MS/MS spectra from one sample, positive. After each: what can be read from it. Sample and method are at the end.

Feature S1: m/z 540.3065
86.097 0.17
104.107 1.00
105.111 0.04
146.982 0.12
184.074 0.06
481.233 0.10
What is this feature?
Likely formula C26H48NO7P ([M+Na]+, ion C26H48NNaO7P+). Likely class: Glycerophospholipids. RT 4.7 min.
Peaks:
481.233 C23H39NaO7P+ (loss of C3H9N)
146.982 C2H5NaO4P+
104.107 C5H14NO+
86.097 C5H12N+

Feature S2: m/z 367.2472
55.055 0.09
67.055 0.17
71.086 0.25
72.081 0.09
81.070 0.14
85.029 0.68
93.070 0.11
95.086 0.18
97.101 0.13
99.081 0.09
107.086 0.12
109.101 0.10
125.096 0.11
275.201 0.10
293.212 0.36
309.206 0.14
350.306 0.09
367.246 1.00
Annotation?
Best ion formula, uncertain: C19H36NaO5+. A better scan would help confirm this. RT 4.6 min.
Candidates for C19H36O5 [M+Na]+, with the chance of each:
bempedoic acid, CC(C)(CCCCCC(O)CCCCCC(C)(C)C(=O)O)C(=O)O (37%)
not listed (63%)
Peaks:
367.246 C19H36NaO5+ (precursor)
293.212 C18H29O3+ (loss of CH7NaO2)
275.201 C18H27O2+ (loss of CH9NaO3)
125.096 C8H13O+
109.101 C8H13+
107.086 C8H11+
99.081 C6H11O+
97.101 C7H13+
95.086 C7H11+
93.070 C7H9+
85.029 C4H5O2+
81.070 C6H9+
71.086 C5H11+
67.055 C5H7+
55.055 C4H7+

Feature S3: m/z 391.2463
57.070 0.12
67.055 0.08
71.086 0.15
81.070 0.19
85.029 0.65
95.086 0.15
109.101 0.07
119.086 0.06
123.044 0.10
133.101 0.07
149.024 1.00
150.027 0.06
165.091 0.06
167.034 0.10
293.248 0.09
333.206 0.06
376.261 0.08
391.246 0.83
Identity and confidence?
Likely formula C21H36O5 ([M+Na]+, ion C21H36NaO5+). RT 4.6 min.
Peaks:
391.246 C21H36NaO5+ (precursor)
293.248 C19H33O2+ (loss of C2H3NaO3)
167.034 C8H7O4+
165.091 C10H13O2+
149.024 C8H5O3+
133.101 C10H13+
123.044 C7H7O2+
119.086 C9H11+
109.101 C8H13+
95.086 C7H11+
85.029 C4H5O2+
81.070 C6H9+
71.086 C5H11+
67.055 C5H7+
57.070 C4H9+

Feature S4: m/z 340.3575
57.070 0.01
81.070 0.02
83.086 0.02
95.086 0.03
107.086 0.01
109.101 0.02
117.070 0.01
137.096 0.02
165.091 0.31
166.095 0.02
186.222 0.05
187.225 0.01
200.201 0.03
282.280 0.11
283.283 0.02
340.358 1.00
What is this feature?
Composition C22H46NO+; not identified further. A better scan would help confirm this. RT 4.7 min.

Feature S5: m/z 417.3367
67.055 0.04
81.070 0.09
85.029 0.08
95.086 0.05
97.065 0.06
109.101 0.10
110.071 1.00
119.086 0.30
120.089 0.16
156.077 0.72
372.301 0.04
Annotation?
Best ion formula, uncertain: C27H45O3+. RT 4.7 min.

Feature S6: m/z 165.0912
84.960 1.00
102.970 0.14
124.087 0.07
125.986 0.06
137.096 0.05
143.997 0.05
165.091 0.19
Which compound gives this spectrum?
Likely formula C10H12O2 ([M+H]+, ion C10H13O2+). Some main peaks are unassigned, so the spectrum may be mixed. RT 4.8 min.

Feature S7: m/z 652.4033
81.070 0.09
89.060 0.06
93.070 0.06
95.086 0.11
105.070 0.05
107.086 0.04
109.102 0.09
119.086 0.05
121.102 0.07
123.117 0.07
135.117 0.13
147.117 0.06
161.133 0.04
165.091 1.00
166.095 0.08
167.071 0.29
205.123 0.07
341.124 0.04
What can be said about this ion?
Small ions: 167.071 C9H11O3+, 165.091 C10H13O2+, 147.117 C11H15+, 135.117 C10H15+, 123.117 C9H15+, 121.102 C9H13+, 109.102 C8H13+, 105.070 C8H9+, 95.086 C7H11+, 93.070 C7H9+, 89.060 C4H9O2+, 81.070 C6H9+. RT 4.7 min.

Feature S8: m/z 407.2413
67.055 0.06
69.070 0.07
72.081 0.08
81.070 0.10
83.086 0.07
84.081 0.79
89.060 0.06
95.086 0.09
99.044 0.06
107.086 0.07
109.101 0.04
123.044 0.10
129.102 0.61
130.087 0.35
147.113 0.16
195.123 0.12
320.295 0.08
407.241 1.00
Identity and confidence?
Small ions: 147.113 C6H15N2O2+, 130.087 C6H12NO2+, 129.102 C6H13N2O+, 123.044 C7H7O2+, 109.101 C8H13+, 107.086 C8H11+, 99.044 C5H7O2+, 95.086 C7H11+, 89.060 C4H9O2+, 84.081 C5H10N+, 83.086 C6H11+, 81.070 C6H9+, 72.081 C4H10N+, 69.070 C5H9+, 67.055 C5H7+. Often a marker: 84.081 (lysine or pipecolate immonium); isomers are possible. RT 4.7 min.

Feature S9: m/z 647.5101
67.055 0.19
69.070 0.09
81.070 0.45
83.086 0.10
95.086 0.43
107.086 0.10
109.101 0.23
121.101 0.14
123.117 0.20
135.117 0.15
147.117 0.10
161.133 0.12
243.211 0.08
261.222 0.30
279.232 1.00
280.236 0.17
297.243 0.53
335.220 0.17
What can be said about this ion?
Best ion formula, uncertain: C36H71O9+. Another ion of the same compound would help confirm this. RT 4.7 min.
Peaks:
297.243 C18H33O3+
279.232 C18H31O2+
261.222 C18H29O+
243.211 C18H27+
161.133 C12H17+
147.117 C11H15+
135.117 C10H15+
123.117 C9H15+
121.101 C9H13+
109.101 C8H13+
107.086 C8H11+
95.086 C7H11+
83.086 C6H11+
81.070 C6H9+
69.070 C5H9+
67.055 C5H7+

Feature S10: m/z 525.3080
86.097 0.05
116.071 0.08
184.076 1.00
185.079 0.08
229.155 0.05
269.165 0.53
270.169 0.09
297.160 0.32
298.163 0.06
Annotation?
Small ions: 116.071 C5H10NO2+. Formula candidates: C29H41N4O5+ 0.23. RT 4.7 min.

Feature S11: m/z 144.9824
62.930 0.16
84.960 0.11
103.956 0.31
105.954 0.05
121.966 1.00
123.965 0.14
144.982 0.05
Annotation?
Reads as inorganic or metal-containing ion. RT 4.7 min.

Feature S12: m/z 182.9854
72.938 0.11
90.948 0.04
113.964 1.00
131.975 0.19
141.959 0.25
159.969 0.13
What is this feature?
Reads as inorganic or metal-containing ion. RT 4.7 min.

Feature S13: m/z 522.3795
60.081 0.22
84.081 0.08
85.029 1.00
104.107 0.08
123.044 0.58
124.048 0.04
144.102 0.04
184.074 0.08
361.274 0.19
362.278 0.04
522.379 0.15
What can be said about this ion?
Likely formula C30H51NO6 ([M+H]+, ion C30H52NO6+). RT 4.7 min.
Candidates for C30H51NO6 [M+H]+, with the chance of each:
C[N+](C)(C)CC(CC(=O)[O-])OC(=O)CCCCCCCCCCCCCCCCc1cc(O)cc(O)c1 (in silico) (13%)
CC(CCCCCCCCCCCCCCc1cc(O)cc(O)c1)C(=O)OC(CC(=O)[O-])C[N+](C)(C)C (in silico) (4%)
not listed (83%)
Peaks:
522.379 C30H52NO6+ (precursor)
361.274 C23H37O3+ (loss of C7H15NO3)
144.102 C7H14NO2+
123.044 C7H7O2+
104.107 C5H14NO+
85.029 C4H5O2+
84.081 C5H10N+
60.081 C3H10N+

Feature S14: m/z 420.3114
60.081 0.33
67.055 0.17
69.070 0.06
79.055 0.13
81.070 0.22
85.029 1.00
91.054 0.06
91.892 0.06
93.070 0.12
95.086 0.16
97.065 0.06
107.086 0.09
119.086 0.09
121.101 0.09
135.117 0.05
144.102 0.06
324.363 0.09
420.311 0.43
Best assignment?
Composition C25H42NO4+; not identified further. RT 4.7 min.
Peaks:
420.311 C25H42NO4+ (precursor)
144.102 C7H14NO2+
135.117 C10H15+
121.101 C9H13+
119.086 C9H11+
107.086 C8H11+
97.065 C6H9O+
95.086 C7H11+
93.070 C7H9+
91.054 C7H7+
85.029 C4H5O2+
81.070 C6H9+
79.055 C6H7+
69.070 C5H9+
67.055 C5H7+
60.081 C3H10N+

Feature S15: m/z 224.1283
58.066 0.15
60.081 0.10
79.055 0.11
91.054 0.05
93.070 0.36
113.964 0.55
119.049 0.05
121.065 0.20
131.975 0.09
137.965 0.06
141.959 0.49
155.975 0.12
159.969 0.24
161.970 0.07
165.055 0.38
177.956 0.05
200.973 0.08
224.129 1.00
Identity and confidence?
Best ion formula, uncertain: C12H18NO3+. RT 4.8 min.

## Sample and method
Organism: Mus musculus
MS platform: Q Exactive
Sample: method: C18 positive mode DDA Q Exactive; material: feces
Title: Maternal Infant Mouse Antibiotics
